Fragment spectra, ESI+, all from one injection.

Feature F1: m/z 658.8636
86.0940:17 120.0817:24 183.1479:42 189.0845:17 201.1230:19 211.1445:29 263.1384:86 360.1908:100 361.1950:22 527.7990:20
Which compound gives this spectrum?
Low-mass fragments fit 120.0817 C8H10N+. Possible markers: 120.0817 (phenylalanine immonium). No formula scored well. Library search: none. Retention time: 249 s.

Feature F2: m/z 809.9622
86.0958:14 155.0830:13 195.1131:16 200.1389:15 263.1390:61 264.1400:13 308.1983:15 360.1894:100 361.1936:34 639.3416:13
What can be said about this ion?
Low-mass fragments fit 86.0958 C5H12N+. No formula scored well. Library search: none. Retention time: 262 s.

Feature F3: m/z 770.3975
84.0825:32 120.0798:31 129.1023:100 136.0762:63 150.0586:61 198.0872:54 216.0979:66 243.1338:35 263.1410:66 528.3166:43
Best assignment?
Low-mass fragments fit 136.0762 C8H10NO+, 120.0798 C8H10N+. Possible markers: 136.0762 (tyrosine immonium), 120.0798 (phenylalanine immonium). No formula scored well. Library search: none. Retention time: 268 s.

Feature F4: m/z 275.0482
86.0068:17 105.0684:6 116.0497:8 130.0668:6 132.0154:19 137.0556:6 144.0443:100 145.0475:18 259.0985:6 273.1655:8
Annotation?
Ion formula probably C13H11N2O3S+. Estimated probability 0.62. Retention time: 268 s.
Annotated peaks: 86.0068: C3H4NS+ (C10H7NO3 lost) | 116.0497: C8H6N+ (C5H5NO3S lost) | 144.0443: C9H6NO+ (C4H5NO2S lost)
Chance of each structure for C13H10N2O3S [M+H]+: 0.37 Indolokine A4, O=C(C1=NC(C(=O)O)CS1)c1c[nH]c2ccccc12 | 0.63 something else

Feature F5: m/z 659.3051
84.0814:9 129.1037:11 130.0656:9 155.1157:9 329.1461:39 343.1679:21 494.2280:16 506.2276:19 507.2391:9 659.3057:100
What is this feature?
Low-mass fragments fit 130.0656 C9H8N+, 84.0814 C5H10N+. Possible markers: 130.0656 (indole methylene), 84.0814 (lysine or pipecolate immonium). No formula scored well. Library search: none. Retention time: 270 s.

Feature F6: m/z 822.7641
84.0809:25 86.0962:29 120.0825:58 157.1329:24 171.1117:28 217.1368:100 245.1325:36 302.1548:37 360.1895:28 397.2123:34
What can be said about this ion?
Low-mass fragments fit 86.0962 C5H12N+, 84.0809 C5H10N+. Possible markers: 86.0962 (leucine or isoleucine immonium), 84.0809 (lysine or pipecolate immonium). No formula scored well. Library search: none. Retention time: 270 s.

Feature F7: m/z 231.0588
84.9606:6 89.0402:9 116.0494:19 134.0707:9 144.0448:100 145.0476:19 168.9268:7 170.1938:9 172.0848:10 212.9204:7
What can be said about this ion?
Ion formula probably C12H11N2OS+. Estimated probability 0.55. Retention time: 290 s.
Annotated peaks: 116.0494: C8H6N+ (C4H5NOS lost) | 144.0448: C9H6NO+ (C3H5NS lost)
Chance of each structure for C12H10N2OS [M+H]+: 0.15 3-(4,5-dihydro-1,3-thiazole-2-carbonyl)-1H-indole, O=C(C1=NCCS1)c1c[nH]c2ccccc12 | 0.85 something else

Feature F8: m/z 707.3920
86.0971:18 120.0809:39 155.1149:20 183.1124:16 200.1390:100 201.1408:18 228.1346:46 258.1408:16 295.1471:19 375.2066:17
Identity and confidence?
Low-mass fragments fit 120.0809 C8H10N+, 86.0971 C5H12N+. Possible markers: 120.0809 (phenylalanine immonium), 86.0971 (leucine or isoleucine immonium). No formula scored well. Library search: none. Retention time: 302 s.

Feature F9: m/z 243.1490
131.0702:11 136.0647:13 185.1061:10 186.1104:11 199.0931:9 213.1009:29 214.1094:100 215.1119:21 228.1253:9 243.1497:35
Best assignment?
Ion formula probably C15H19N2O+. Estimated probability 0.80. Retention time: 303 s.
Annotated peaks: 185.1061: C12H13N2+ (C3H6O lost) | 213.1009: C13H13N2O+ (C2H6 lost) | 214.1094: C13H14N2O+• | 243.1497: C15H19N2O+ precursor

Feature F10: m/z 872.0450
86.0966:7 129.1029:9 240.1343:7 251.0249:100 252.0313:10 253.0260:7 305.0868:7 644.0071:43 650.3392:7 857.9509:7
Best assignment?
Low-mass fragments fit 129.1029 C6H13N2O+, 86.0966 C5H12N+. No formula scored well. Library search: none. Retention time: 306 s.

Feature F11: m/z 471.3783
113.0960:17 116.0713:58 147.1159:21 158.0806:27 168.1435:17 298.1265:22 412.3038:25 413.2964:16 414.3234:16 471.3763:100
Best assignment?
Mass differences fit C3H9N to 412.3038. Low-mass fragments fit 147.1159 C11H15+, 116.0713 C5H10NO2+. Formula candidates: C26H51N2O5+ (score 0.11, explains 45%). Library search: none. Retention time: 316 s.

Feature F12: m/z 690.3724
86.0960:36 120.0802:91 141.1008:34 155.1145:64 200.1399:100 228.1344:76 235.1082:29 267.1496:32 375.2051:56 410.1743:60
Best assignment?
Low-mass fragments fit 120.0802 C8H10N+, 86.0960 C5H12N+. Possible markers: 120.0802 (phenylalanine immonium), 86.0960 (leucine or isoleucine immonium). No formula scored well. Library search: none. Retention time: 340 s.

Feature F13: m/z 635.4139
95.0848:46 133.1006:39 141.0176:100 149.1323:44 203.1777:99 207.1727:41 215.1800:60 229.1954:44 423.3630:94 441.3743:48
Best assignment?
C36H59O9+; most likely C36H58O9 as [M+H]+. No structure assigned. Retention time: 348 s.

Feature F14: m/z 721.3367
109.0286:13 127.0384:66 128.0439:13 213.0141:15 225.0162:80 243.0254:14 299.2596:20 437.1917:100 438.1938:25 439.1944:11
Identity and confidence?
Ion formula probably C35H54NaO14+. A better scan would help confirm this. Estimated probability 0.84. Retention time: 355 s.
Annotated peaks: 109.0286: C6H5O2+ | 127.0384: C6H7O3+ | 225.0162: C11H6NaO4+ | 243.0254: C11H8NaO5+ | 299.2596: C18H35O3+ | 437.1917: C24H30NaO6+

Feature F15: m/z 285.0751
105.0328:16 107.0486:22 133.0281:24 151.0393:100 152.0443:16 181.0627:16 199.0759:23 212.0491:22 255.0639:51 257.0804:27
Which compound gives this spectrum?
C16H13O5+; most likely C16H12O5 as [M+H]+. No structure assigned. Estimated probability 0.80. Retention time: 359 s.
Annotated peaks: 105.0328: C7H5O+ (C9H8O4 lost) | 107.0486: C7H7O+ (C9H6O4 lost) | 133.0281: C8H5O2+ (C8H8O3 lost) | 151.0393: C8H7O3+ (C8H6O2 lost) | 199.0759: C13H11O2+ (C3H2O3 lost) | 255.0639: C15H11O4+ (CH2O lost) | 257.0804: C15H13O4+ (CO lost)

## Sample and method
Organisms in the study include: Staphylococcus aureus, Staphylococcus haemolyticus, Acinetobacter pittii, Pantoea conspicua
Instrument: maXis
Extract: 50% methanol
Method: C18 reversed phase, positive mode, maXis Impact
Dataset: Metabolome vs Metagenome Project
Repository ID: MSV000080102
